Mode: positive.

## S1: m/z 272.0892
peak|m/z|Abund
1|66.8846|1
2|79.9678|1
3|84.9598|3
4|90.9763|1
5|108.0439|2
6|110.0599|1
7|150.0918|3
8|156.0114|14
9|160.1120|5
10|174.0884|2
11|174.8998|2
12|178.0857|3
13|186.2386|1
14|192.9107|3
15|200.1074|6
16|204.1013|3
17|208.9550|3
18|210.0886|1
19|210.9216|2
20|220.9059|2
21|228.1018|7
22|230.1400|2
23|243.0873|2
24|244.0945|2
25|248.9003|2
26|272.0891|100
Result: Ion C13H15NNaO4+, likely [M+Na]+ of C13H15NO4; structure open. Retention 141 s.

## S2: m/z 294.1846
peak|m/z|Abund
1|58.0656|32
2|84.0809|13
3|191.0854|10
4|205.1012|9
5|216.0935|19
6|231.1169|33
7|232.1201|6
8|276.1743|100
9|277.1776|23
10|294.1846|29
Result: [M+H]+ of C20H23NO, probably E-10-Hydroxyamitriptyline, CN(C)CCC=C1c2ccccc2CC(O)c2ccccc21. Class: Dibenzocycloheptenes. Retention 140 s.
Ranked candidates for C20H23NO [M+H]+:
E-10-Hydroxyamitriptyline, CN(C)CCC=C1c2ccccc2CC(O)c2ccccc21 (0.73)
CN(C)CCCC1(O)c2ccccc2C=Cc2ccccc21 (0.05)
other (0.22)
Peak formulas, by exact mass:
294.1846 C20H24NO+ precursor
276.1743 C20H22N+
231.1169 C18H15+
216.0935 C17H12+•
205.1012 C16H13+
191.0854 C15H11+
84.0809 C5H10N+
58.0656 C3H8N+ dimethyliminium

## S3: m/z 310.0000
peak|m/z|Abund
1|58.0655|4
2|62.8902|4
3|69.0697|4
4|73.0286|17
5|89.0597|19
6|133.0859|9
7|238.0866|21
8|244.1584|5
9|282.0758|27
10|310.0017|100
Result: Ion formula probably C10H10ClN3NaO3S+. This ion alone may not settle the call. Retention 131 s.

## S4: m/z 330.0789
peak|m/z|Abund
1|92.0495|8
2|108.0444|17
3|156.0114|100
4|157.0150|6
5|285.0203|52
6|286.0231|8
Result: Losses from the precursor: C2H7N to 285.0203. Formula candidates: C17H16NO4S+, score 0.56. If right, neutral C17H15NO4S, [M+H]+. Assuming C17H16NO4S+: fragments: 285.0203 C15H9O4S+, 156.0114 C6H6NO2S+, 108.0444 C6H6NO+, 92.0495 C6H6N+. Retention 130 s.

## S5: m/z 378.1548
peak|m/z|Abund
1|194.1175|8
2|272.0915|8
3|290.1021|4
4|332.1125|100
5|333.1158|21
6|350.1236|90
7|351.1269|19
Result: Ion formula probably C19H24NO7+. Retention 139 s.
Peak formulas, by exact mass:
350.1236 C17H20NO7+
332.1125 C17H18NO6+
290.1021 C15H16NO5+
272.0915 C15H14NO4+
194.1175 C11H16NO2+

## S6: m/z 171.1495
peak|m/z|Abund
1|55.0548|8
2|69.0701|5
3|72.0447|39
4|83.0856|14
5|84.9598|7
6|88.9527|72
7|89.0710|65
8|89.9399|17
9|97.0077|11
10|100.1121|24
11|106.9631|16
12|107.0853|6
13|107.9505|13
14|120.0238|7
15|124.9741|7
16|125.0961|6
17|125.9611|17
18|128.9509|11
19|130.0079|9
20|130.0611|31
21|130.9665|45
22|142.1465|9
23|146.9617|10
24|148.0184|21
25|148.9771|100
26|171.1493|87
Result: Ion C9H19N2O+, likely [M+H]+ of C9H18N2O; structure open. Much of the strong signal is not assigned to this ion. Retention 135 s.

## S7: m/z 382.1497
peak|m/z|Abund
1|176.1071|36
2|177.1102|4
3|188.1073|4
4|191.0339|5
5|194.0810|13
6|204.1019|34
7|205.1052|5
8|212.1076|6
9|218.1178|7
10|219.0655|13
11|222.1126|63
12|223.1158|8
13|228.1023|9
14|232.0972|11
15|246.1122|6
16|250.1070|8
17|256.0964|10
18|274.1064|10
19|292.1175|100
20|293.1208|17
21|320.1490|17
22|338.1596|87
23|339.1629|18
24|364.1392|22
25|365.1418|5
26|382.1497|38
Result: Ion C18H24NO8+, likely [M+H]+ of C18H23NO8; structure open. Retention 133 s.
Peak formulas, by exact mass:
382.1497 C18H24NO8+ precursor
364.1392 C18H22NO7+
338.1596 C17H24NO6+
320.1490 C17H22NO5+
292.1175 C15H18NO5+
274.1064 C15H16NO4+
256.0964 C15H14NO3+
250.1070 C13H16NO4+
246.1122 C14H16NO3+
232.0972 C13H14NO3+
228.1023 C14H14NO2+
222.1126 C12H16NO3+
219.0655 C12H11O4+
218.1178 C13H16NO2+
212.1076 C14H14NO+
204.1019 C12H14NO2+
194.0810 C10H12NO3+
191.0339 C10H7O4+
188.1073 C12H14NO+
176.1071 C11H14NO+

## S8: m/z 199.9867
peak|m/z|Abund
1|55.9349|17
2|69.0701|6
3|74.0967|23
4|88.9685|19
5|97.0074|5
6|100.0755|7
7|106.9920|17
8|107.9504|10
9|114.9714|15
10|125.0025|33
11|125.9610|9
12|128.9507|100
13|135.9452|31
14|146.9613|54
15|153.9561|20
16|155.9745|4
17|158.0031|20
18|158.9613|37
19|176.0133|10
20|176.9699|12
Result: Reads as inorganic or metal-containing ion. Retention 133 s.

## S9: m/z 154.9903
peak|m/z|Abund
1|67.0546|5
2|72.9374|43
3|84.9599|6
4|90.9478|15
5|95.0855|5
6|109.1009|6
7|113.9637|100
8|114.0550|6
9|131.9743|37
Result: Reads as inorganic or metal-containing ion. Retention 136 s.

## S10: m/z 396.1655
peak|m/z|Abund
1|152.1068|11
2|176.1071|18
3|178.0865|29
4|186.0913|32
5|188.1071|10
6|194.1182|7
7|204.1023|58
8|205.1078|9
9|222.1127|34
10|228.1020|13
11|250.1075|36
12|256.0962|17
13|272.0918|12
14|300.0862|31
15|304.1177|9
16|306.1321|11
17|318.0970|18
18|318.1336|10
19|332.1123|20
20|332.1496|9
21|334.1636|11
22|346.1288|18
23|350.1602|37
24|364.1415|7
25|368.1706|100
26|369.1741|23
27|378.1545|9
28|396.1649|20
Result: Ion C19H26NO8+, likely [M+H]+ of C19H25NO8; structure open. Retention 141 s.
Peak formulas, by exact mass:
396.1649 C19H26NO8+ precursor
378.1545 C19H24NO7+
368.1706 C18H26NO7+
364.1415 C18H22NO7+
350.1602 C18H24NO6+
346.1288 C18H20NO6+
334.1636 C18H24NO5+
332.1496 C18H22NO5+
332.1123 C17H18NO6+
318.1336 C17H20NO5+
318.0970 C16H16NO6+
306.1321 C16H20NO5+
304.1177 C16H18NO5+
300.0862 C16H14NO5+
256.0962 C12H16O6+•
250.1075 C13H16NO4+
228.1020 C14H14NO2+
222.1127 C12H16NO3+
204.1023 C12H14NO2+
194.1182 C11H16NO2+
188.1071 C12H14NO+
186.0913 C12H12NO+
178.0865 C10H12NO2+
176.1071 C11H14NO+
152.1068 C9H14NO+

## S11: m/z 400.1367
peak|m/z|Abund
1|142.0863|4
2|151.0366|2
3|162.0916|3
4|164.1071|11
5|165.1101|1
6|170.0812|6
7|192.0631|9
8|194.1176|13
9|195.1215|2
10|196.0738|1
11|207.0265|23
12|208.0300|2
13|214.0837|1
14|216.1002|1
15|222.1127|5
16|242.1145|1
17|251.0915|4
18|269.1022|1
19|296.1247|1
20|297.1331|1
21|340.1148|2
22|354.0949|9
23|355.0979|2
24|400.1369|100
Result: Ion formula probably C19H23NNaO7+. This ion alone may not settle the call. Retention 139 s.
Peak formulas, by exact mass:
400.1369 C19H23NNaO7+ precursor
354.0949 C17H17NNaO6+
340.1148 C17H19NNaO5+
296.1247 C16H19NNaO3+
269.1022 C13H17O6+
251.0915 C13H15O5+
242.1145 C13H17NNaO2+
222.1127 C12H16NO3+
216.1002 C11H15NNaO2+
214.0837 C11H13NNaO2+
207.0265 C8H8NaO5+
196.0738 C11H11NNaO+
194.1176 C11H16NO2+
192.0631 C8H11NNaO3+
170.0812 C8H12NO3+
164.1071 C10H14NO+
162.0916 C10H12NO+
151.0366 C6H8NaO3+
142.0863 C7H12NO2+

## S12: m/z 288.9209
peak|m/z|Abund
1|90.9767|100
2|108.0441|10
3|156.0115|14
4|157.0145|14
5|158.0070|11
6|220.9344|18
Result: Reads as inorganic or metal-containing ion. A better scan would help confirm this. Retention 134 s.

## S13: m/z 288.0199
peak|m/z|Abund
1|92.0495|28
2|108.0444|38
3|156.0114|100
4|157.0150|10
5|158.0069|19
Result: [M+H]+ of C10H10ClN3O3S; best candidate, uncertain: Cc1onc(NS(=O)(=O)c2ccc(N)cc2)c1Cl. Retention 129 s.
Ranked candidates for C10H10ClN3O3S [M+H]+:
Cc1onc(NS(=O)(=O)c2ccc(N)cc2)c1Cl (0.67)
other (0.33)
Peak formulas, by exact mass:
156.0114 C6H6NO2S+
108.0444 C6H6NO+
92.0495 C6H6N+

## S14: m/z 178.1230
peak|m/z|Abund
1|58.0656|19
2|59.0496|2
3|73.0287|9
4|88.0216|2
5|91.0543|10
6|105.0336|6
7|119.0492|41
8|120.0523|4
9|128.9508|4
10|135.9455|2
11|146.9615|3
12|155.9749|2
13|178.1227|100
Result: Ion C11H16NO+, likely [M]+ of C11H16NO; structure open. Retention 131 s.
Ranked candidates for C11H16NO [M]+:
trimethyl(phenacyl)azanium, C[N+](C)(C)CC(=O)c1ccccc1 (0.53)
other (0.47)
Peak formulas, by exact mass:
178.1227 C11H16NO+ precursor
119.0492 C8H7O+
105.0336 C7H5O+
91.0543 C7H7+
59.0496 C3H7O+
58.0656 C3H8N+

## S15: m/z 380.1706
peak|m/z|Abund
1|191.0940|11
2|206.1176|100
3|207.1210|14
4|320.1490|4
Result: Ion C19H26NO7+, likely [M+H]+ of C19H25NO7; structure open. Retention 137 s.
Peak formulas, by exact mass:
320.1490 C17H22NO5+
206.1176 C12H16NO2+
191.0940 C11H13NO2+•

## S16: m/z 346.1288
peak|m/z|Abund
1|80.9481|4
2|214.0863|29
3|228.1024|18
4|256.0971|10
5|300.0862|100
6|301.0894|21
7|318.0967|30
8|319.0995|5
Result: Ion C18H20NO6+, likely [M+H]+ of C18H19NO6; structure open. A better scan would help confirm this. Retention 138 s.
Peak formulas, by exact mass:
318.0967 C16H16NO6+
300.0862 C16H14NO5+
256.0971 C15H14NO3+
228.1024 C14H14NO2+
214.0863 C13H12NO2+

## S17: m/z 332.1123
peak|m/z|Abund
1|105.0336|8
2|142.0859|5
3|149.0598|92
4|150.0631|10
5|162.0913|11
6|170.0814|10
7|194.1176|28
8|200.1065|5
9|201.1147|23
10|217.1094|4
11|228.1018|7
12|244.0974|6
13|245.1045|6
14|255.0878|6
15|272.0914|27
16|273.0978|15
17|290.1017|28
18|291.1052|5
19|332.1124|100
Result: Ion formula probably C17H18NO6+. A better scan would help confirm this. Retention 140 s.
Peak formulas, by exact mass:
332.1124 C17H18NO6+ precursor
290.1017 C15H16NO5+
273.0978 C15H15NO4+•
272.0914 C15H14NO4+
255.0878 C12H15O6+
244.0974 C14H14NO3+
228.1018 C14H14NO2+
201.1147 C13H15NO+•
200.1065 C13H14NO+
170.0814 C8H12NO3+
162.0913 C10H12NO+
149.0598 C9H9O2+
142.0859 C7H12NO2+
105.0336 C7H5O+

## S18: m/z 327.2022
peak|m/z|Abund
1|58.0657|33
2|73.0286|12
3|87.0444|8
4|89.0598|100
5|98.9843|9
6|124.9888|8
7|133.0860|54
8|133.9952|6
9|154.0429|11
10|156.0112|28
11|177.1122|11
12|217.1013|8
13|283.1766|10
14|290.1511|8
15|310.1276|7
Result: [M+H]+ of C14H30O8; best candidate, uncertain: heptaethylene glycol, OCCOCCOCCOCCOCCOCCOCCO. A better scan would help confirm this. Retention 128 s.
Ranked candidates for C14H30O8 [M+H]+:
heptaethylene glycol, OCCOCCOCCOCCOCCOCCOCCO (0.53)
COCCOCOCCOCCOCCOCOCCOC (0.03)
other (0.44)
Peak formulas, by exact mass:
283.1766 C12H27O7+
177.1122 C8H17O4+
133.0860 C6H13O3+
89.0598 C4H9O2+
87.0444 C4H7O2+
73.0286 C3H5O2+

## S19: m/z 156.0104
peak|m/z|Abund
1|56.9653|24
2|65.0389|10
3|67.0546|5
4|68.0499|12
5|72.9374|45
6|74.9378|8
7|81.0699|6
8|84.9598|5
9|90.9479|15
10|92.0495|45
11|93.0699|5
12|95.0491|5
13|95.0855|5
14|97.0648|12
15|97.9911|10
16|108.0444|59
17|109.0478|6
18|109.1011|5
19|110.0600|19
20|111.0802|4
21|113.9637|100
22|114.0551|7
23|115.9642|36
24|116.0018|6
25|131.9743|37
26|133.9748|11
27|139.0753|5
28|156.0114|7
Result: Ion C6H6NO2S+, likely [M+H]+ of C6H5NO2S; structure open. Retention 131 s.
Peak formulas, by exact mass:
156.0114 C6H6NO2S+ precursor
113.9637 C3NO2S+
108.0444 C6H6NO+
92.0495 C6H6N+
68.0499 C4H6N+
65.0389 C5H5+

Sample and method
Organism: Homo sapiens
Mass spectrometer: Q Exactive
Study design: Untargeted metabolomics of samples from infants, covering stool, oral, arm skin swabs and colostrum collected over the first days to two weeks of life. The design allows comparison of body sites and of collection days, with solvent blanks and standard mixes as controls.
Run type: standard
Method: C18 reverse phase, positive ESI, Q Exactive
Extract: ethanol-water (9:1)
Tags: SEED, untargeted metabolomics, fecal
Accession: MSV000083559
